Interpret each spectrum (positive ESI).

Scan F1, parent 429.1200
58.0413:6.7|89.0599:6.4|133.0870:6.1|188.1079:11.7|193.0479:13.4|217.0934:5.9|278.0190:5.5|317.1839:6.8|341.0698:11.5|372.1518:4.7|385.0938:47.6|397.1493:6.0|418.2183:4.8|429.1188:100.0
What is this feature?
Ion C22H21O9+, likely [M+H]+ of C22H20O9; structure open. This scan alone may not settle the call. (p = 0.73). Eluted at 13.9 min.
Structure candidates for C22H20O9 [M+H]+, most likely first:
O=C1OCCOCCOC(=O)c2ccc(cc2)C(=O)OCCOC(=O)c2ccc1cc2 (0.29)
O=C1OCCOCCOC(=O)c2cccc(c2)C(=O)OCCOC(=O)c2cccc1c2 (0.13)
O=C1OCCOCCOC(=O)c2ccccc2C(=O)OCCOC(=O)c2ccccc21 (0.03)
other (0.55)
Assigned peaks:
429.1188: C22H21O9+ (precursor)
385.0938: C20H17O8+ loss of C2H4O
133.0870: C6H13O3+
89.0599: C4H9O2+

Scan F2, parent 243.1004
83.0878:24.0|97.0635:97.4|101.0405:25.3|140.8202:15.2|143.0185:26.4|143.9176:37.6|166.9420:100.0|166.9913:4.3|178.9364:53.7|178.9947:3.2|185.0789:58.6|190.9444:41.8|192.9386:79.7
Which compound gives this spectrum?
Ion formula C13H16NaO3+; adduct and structure open. Another ion of the same compound would help confirm this. Much of the strong signal is not assigned to this ion. Eluted at 13.9 min.

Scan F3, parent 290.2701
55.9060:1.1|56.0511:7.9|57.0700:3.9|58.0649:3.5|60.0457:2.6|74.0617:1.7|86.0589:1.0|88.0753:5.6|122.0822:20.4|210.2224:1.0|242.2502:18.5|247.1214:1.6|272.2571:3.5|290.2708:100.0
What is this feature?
Ion formula C16H36NO3+; adduct and structure open. This scan alone may not settle the call. (p = 0.95). Eluted at 13.9 min.
Structure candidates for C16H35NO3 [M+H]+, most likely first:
N,N-bis(2-hydroxyethyl)dodecan-1-amine oxide, CCCCCCCCCCCC[N+]([O-])(CCO)CCO (0.46)
other (0.54)
Assigned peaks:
290.2708: C16H36NO3+ (precursor)
210.2224: C14H28N+ loss of C2H8O3
122.0822: C4H12NO3+
88.0753: C4H10NO+
58.0649: C3H8N+
57.0700: C4H9+

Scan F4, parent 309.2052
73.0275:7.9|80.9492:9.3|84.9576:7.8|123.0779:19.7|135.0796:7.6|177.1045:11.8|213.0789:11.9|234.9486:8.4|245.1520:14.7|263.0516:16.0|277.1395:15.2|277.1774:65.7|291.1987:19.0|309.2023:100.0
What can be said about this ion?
Tentative composition C16H30NaO4+. Eluted at 14.0 min.

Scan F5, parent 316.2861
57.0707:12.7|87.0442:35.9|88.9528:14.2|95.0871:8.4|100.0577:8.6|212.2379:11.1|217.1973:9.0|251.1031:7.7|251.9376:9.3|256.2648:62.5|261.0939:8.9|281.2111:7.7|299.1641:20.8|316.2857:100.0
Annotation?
Ion formula C18H38NO3+; adduct and structure open. Eluted at 14.0 min.

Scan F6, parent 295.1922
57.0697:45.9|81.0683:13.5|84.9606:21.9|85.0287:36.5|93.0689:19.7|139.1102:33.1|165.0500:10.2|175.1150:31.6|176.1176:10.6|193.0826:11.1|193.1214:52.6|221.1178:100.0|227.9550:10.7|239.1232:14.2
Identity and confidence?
Ion C17H27O4+, likely [M+H]+ of C17H26O4; structure open. Eluted at 14.0 min.

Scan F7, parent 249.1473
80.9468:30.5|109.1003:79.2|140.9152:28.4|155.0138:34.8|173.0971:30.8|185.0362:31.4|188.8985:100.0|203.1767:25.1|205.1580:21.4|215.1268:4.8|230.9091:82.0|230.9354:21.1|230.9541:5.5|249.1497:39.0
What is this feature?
Ion formula C13H22NaO3+; adduct and structure open. Another ion of the same compound would help confirm this. Eluted at 14.0 min.

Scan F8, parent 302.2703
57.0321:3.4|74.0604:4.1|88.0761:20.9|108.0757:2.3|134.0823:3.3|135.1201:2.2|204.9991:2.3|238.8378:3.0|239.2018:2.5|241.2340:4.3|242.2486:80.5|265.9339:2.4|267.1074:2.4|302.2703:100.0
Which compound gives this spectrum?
Tentatively 3-[dodecyl(2-hydroxyethyl)amino]propanoic acid, CCCCCCCCCCCCN(CCO)CCC(=O)O or a related isomer (C17H35NO3, [M+H]+). (p = 0.65). Eluted at 14.0 min.
Structure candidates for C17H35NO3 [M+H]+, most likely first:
3-[dodecyl(2-hydroxyethyl)amino]propanoic acid, CCCCCCCCCCCCN(CCO)CCC(=O)O (0.65)
other (0.35)
Assigned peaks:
302.2703: C17H36NO3+ (precursor)
242.2486: C15H32NO+ loss of C2H4O2
134.0823: C5H12NO3+
88.0761: C4H10NO+
74.0604: C3H8NO+

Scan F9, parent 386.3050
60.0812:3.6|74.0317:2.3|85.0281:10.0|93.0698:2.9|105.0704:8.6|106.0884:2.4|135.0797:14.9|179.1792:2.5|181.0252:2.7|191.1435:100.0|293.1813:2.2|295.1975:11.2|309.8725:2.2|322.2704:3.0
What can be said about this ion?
[M+NH4]+ of C25H36O2; best candidate, uncertain: 2,2'-Methylenebis(6-tert-butyl-4-ethylphenol), CCc1cc(Cc2cc(CC)cc(C(C)(C)C)c2O)c(O)c(C(C)(C)C)c1. Likely class: Benzene and substituted derivatives. (p = 0.55). Eluted at 14.1 min.
Structure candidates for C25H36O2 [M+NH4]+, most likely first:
2,2'-Methylenebis(6-tert-butyl-4-ethylphenol), CCc1cc(Cc2cc(CC)cc(C(C)(C)C)c2O)c(O)c(C(C)(C)C)c1 (0.55)
COc1c(Cc2cc(C)cc(C(C)(C)C)c2OC)cc(C)cc1C(C)(C)C (0.16)
other (0.29)
Assigned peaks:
191.1435: C13H19O+
105.0704: C8H9+
85.0281: C4H5O2+

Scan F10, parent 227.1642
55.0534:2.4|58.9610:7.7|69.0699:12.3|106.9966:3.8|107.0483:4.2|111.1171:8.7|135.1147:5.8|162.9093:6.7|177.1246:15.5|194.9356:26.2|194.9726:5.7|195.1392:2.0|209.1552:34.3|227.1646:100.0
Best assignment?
Tentative composition C13H23O3+. Eluted at 14.1 min.

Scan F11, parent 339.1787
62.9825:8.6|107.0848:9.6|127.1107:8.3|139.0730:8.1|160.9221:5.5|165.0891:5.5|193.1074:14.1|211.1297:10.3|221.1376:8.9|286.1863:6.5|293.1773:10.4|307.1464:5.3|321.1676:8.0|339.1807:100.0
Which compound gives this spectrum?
Mass differences fit H2O to 321.1676. Eluted at 14.1 min.

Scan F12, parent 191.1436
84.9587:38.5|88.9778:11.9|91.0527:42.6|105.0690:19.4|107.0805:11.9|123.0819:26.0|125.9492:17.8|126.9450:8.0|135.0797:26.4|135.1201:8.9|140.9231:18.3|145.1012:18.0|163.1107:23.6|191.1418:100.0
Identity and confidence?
Mass differences fit C2H6O to 145.1012, C4H8 to 135.0797, C5H8 to 123.0819. Eluted at 14.1 min.

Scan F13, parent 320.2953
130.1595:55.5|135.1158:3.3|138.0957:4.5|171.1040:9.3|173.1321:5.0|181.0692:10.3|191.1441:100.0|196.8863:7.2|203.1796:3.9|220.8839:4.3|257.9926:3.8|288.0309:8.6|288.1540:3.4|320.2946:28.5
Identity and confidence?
Ion C21H38NO+, likely [M+H]+ of C21H37NO; structure open. (p = 0.74). Eluted at 14.2 min.
Assigned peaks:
320.2946: C21H38NO+ (precursor)
191.1441: C13H19O+
173.1321: C13H17+
130.1595: C8H20N+

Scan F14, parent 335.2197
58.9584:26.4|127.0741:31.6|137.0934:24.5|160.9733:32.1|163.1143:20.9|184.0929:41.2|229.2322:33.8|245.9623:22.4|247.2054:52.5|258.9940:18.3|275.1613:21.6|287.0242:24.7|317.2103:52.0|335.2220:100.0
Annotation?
Tentative composition C18H32NaO4+. This scan alone may not settle the call. Eluted at 14.2 min.

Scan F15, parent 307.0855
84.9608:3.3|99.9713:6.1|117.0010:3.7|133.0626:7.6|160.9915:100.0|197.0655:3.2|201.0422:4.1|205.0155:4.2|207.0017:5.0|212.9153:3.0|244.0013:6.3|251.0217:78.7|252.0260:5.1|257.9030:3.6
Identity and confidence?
Formula candidates: C12H19O7S+ 0.18. Mass differences fit C4H8 to 251.0217. Eluted at 14.3 min.

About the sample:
Sample origin: Mus musculus
Instrument: 6545 Q-TOF LC/MS
Sample: extract: chloroform-methanol-water (1:3:1); latitude and longitude as deposited: 40.00 N, 83.02 W; material: bronchoalveolar lavage fluid; health: ARDS model; treatment: LPS ARDS plus IL4 engineered EVs
Study: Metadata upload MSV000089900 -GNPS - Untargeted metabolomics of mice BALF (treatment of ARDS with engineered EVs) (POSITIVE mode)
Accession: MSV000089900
